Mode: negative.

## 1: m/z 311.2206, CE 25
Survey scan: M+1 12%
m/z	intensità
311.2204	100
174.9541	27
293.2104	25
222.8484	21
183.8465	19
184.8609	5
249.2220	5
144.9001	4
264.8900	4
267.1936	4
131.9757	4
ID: Best ion formula, uncertain: C18H31O4-. RT = 1119 s

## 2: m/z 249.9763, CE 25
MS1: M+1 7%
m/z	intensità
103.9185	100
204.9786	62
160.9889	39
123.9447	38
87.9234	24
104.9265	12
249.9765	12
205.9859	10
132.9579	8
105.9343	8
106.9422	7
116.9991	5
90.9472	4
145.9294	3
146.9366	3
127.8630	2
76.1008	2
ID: Likely inorganic or metal-containing ion. RT = 1121 s

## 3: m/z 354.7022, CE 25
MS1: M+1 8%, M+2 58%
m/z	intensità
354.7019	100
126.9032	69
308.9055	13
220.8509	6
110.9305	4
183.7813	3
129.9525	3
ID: Likely inorganic or metal-containing ion. RT = 1119 s

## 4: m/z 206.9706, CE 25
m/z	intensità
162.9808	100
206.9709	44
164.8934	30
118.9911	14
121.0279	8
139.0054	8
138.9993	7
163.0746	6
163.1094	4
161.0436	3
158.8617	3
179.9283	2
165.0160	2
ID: Likely inorganic or metal-containing ion. RT = 1116 s

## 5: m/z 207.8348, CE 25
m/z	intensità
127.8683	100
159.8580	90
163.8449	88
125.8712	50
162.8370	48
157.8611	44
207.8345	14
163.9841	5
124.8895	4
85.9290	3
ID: Likely inorganic or metal-containing ion. RT = 1117 s

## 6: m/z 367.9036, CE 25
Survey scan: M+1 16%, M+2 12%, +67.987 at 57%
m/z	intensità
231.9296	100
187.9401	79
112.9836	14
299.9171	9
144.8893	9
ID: Likely inorganic or metal-containing ion. RT = 1118 s

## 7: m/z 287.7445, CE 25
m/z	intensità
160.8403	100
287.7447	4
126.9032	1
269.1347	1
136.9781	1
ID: Likely inorganic or metal-containing ion. RT = 1118 s

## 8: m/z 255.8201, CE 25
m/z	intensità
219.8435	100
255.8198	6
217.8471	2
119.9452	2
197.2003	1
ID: Likely inorganic or metal-containing ion. RT = 1120 s

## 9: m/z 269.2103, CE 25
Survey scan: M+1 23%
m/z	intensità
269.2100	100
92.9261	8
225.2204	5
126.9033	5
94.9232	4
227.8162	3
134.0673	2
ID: Best ion formula, uncertain: C16H29O3-. RT = 1119 s

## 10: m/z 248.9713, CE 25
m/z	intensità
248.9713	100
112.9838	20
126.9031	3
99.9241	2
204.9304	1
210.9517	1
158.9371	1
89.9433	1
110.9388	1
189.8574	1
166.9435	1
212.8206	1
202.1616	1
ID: Likely inorganic or metal-containing ion. RT = 1118 s

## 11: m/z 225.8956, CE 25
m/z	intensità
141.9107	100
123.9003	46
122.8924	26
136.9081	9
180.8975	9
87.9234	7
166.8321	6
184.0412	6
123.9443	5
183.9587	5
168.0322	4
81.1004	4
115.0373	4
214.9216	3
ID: Likely inorganic or metal-containing ion. RT = 1120 s

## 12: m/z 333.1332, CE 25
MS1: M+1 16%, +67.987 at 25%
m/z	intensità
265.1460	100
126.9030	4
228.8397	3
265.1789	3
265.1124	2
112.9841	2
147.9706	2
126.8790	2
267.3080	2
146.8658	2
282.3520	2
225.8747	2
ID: Best ion formula, uncertain: C13H26NaO6S-. Another ion of the same compound would help confirm this. RT = 1119 s.
Peaks:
- 265.1460 = C12H25O4S- (loss of CHNaO2)

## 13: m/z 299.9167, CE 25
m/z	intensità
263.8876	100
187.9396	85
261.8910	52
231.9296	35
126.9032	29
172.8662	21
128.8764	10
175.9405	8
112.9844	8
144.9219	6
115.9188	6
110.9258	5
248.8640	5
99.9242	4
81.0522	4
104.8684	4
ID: Likely inorganic or metal-containing ion. The spectrum may be mixed. RT = 1116 s

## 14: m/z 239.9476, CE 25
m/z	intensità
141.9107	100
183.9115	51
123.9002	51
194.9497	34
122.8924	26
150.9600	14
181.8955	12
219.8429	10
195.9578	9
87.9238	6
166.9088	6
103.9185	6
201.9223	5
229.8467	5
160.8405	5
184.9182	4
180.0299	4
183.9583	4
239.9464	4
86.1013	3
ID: Likely inorganic or metal-containing ion. RT = 1120 s

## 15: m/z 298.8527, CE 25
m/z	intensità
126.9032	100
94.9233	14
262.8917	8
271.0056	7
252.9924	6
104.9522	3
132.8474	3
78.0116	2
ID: Likely inorganic or metal-containing ion. The spectrum may be mixed. RT = 1120 s

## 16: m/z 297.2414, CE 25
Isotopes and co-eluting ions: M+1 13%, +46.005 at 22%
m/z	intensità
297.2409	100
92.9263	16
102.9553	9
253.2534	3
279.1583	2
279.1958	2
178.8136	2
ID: Likely inorganic or metal-containing ion. RT = 1120 s

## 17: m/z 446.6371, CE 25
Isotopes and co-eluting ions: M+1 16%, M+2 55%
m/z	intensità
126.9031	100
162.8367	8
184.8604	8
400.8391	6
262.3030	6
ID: Likely inorganic or metal-containing ion. A better scan would help confirm this. RT = 1119 s

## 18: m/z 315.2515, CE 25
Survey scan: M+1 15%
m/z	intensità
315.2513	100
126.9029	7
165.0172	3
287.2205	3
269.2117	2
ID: Best ion formula, uncertain: C18H35O4-. A better scan would help confirm this. RT = 1116 s

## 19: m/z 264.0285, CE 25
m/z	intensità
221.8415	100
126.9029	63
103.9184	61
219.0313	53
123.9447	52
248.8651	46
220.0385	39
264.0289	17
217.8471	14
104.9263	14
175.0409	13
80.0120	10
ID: Likely inorganic or metal-containing ion. RT = 1121 s

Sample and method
Organism or sample type: Mus musculus
Acquired on: Thermo Q Exactive Plus Orbitrap
Genotype: wild type
Material: liver
Time: 16 weeks
Method: negative mode, reversed phase C18
Treatment: normal diet
Sample: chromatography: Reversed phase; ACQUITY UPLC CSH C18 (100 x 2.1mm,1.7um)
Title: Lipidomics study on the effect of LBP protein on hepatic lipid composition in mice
